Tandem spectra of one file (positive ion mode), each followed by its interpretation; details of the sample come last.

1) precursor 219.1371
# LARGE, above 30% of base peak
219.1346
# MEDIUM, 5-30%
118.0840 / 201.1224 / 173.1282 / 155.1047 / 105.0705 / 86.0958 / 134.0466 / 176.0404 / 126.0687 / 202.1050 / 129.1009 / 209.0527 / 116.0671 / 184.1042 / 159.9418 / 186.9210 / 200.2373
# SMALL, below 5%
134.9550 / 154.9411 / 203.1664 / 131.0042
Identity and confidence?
Small ions: 86.0958 C5H12N+. RT = 0.6 min

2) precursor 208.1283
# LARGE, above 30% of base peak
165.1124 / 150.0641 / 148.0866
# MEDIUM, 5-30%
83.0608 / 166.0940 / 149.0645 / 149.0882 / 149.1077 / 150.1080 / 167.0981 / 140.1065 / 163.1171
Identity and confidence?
Small ions: 140.1065 C8H14NO+. RT = 9.7 min

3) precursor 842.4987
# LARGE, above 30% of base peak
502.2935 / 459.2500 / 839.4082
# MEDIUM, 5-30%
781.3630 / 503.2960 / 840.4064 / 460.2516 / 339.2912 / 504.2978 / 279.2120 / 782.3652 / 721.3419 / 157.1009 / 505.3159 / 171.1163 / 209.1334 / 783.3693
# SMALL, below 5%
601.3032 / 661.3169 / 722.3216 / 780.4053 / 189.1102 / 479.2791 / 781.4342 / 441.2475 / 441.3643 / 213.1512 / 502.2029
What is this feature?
Small ions: 171.1163 C13H15+, 157.1009 C12H13+. RT = 6.0 min

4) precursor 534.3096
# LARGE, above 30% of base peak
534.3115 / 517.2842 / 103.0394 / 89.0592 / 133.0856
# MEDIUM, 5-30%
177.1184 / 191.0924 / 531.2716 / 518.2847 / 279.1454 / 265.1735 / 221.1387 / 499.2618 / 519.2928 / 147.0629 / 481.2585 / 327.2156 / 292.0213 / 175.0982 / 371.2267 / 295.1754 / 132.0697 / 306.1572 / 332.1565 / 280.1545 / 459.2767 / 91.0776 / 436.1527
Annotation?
Small ions: 133.0856 C6H13O3+, 89.0592 C4H9O2+. RT = 3.0 min

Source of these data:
Source: Homo sapiens
Mass spectrometer: maXis impact HD
Sample: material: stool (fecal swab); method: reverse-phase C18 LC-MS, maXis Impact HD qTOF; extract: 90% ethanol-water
Study: American Gut Phase 1 - Metabolomics
Tags: human, stool, fecal, metabolome
